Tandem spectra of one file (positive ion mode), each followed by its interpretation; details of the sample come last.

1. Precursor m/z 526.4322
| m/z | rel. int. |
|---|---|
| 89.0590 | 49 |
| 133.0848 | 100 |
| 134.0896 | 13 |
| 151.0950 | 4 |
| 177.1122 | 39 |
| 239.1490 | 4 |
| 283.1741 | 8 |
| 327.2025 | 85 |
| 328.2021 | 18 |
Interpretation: Peaks explained: 327.2025 C14H31O8+, 239.1490 C10H23O6+. Likely formula C27H56O8 ([M+NH4]+, ion C27H60NO8+). Class: Organooxygen compounds. tR 487 s.
Ranked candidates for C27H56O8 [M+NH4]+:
  CCCCCCCCCCCCCOCCOCCOCCOCCOCCOCCOCCO: 19%
  CCCCCCCCCCCC(C)OCCOCCOCCOCCOCCOCCOCCO (in silico): 10%
  not listed: 71%

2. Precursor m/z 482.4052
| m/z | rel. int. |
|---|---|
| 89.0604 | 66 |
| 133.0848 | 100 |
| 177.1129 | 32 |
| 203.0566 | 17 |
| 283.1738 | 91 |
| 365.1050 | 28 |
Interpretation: Composition C25H56NO7+; not identified further. This scan alone may not settle the call. tR 490 s.

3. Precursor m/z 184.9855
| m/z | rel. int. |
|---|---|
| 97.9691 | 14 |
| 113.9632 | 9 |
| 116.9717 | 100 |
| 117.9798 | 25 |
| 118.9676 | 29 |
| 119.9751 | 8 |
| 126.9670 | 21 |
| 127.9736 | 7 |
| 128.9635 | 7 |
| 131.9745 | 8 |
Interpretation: Reads as inorganic or metal-containing ion. tR 794 s.

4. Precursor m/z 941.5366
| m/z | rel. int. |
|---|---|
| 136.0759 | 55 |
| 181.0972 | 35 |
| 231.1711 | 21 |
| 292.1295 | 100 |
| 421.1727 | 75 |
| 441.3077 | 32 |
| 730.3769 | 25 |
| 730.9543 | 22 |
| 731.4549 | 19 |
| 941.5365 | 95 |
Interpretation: Low-mass fragments fit 136.0759 C8H10NO+. Formula: undetermined. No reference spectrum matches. tR 294 s.

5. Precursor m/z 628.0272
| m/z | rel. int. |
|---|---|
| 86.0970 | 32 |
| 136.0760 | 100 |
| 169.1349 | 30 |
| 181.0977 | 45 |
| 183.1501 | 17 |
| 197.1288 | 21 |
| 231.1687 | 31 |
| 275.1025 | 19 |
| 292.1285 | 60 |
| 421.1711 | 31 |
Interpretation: Low-mass fragments fit 136.0760 C8H10NO+, 86.0970 C5H12N+. Formula: undetermined. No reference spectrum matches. tR 294 s.

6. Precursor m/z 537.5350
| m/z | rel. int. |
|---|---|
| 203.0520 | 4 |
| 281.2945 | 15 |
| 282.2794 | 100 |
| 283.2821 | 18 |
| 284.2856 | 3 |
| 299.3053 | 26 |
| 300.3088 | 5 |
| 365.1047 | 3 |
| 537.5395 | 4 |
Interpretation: Assigned ions: 299.3053 C18H39N2O+, 282.2794 C18H36NO+, 281.2945 C18H37N2+. [M+H]+ of C34H68N2O2; a weak lead is N-[2-(hexadecanoylamino)ethyl]hexadecanamide, CCCCCCCCCCCCCCCC(=O)NCCNC(=O)CCCCCCCCCCCCCCC or something close to it. Class: Fatty Acyls. tR 719 s.
Ranked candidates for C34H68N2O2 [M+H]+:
  N-[2-(hexadecanoylamino)ethyl]hexadecanamide, CCCCCCCCCCCCCCCC(=O)NCCNC(=O)CCCCCCCCCCCCCCC: 68%
  not listed: 32%

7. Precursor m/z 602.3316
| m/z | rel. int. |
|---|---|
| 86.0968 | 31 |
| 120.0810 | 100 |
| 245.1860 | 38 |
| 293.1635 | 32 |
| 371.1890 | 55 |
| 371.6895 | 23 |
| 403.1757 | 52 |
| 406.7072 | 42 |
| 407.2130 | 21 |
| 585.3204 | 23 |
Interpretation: Low-mass fragments fit 120.0810 C8H10N+, 86.0968 C5H12N+. Formula: undetermined. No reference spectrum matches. tR 282 s.

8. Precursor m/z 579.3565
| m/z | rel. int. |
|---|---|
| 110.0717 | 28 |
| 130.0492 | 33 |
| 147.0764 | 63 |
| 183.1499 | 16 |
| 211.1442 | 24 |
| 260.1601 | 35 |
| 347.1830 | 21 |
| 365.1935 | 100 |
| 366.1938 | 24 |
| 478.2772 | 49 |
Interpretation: Low-mass fragments fit 147.0764 C5H11N2O3+, 110.0717 C5H8N3+. Formula: undetermined. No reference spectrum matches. tR 287 s.

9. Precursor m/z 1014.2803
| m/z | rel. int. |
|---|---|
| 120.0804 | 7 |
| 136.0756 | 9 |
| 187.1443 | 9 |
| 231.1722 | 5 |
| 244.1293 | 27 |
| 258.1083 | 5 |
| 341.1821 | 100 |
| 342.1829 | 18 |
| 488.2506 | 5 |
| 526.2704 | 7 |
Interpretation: Low-mass fragments fit 136.0756 C8H10NO+, 120.0804 C8H10N+. Formula: undetermined. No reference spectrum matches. tR 309 s.

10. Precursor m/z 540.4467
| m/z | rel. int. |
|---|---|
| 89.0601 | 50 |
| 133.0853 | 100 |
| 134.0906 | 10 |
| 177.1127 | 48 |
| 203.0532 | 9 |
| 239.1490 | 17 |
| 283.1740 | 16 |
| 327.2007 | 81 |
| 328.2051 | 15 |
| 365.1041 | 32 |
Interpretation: Peaks explained: 327.2007 C14H31O8+, 239.1490 C10H23O6+. [M+NH4]+ of C28H58O8; a weak lead is CCCCCCCCCCCCCCOCCOCCOCCOCCOCCOCCOCCO or something close to it. Class: Organooxygen compounds. tR 509 s.
Ranked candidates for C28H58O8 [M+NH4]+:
  CCCCCCCCCCCCCCOCCOCCOCCOCCOCCOCCOCCO: 57%
  not listed: 43%

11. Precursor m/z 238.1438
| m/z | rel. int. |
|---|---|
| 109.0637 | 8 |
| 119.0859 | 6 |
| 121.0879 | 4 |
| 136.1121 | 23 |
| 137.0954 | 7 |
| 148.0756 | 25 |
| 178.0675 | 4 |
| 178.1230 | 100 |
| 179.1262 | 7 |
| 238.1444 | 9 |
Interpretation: Neutral losses: C2H4O2 to 178.1230. Fragment formulas: 178.1230 C11H16NO+, 148.0756 C9H10NO+, 137.0954 C9H13O+, 136.1121 C9H14N+, 119.0859 C9H11+. Likely formula C13H19NO3 ([M+H]+, ion C13H20NO3+). tR 325 s.

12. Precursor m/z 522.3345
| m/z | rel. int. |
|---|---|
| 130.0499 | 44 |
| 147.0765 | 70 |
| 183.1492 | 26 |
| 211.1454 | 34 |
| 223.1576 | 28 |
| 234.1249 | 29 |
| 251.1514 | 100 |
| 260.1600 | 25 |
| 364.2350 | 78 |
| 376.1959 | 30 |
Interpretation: Low-mass fragments fit 147.0765 C5H11N2O3+, 130.0499 C5H8NO3+. Formula: undetermined. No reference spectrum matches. tR 284 s.

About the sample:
Source given for the study: food metagenome
Instrument: maXis
Method: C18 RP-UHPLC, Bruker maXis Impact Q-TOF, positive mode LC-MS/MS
Material: food and beverage
Extract: ethanol
Title: Global Foodomics dataset 3500
Repository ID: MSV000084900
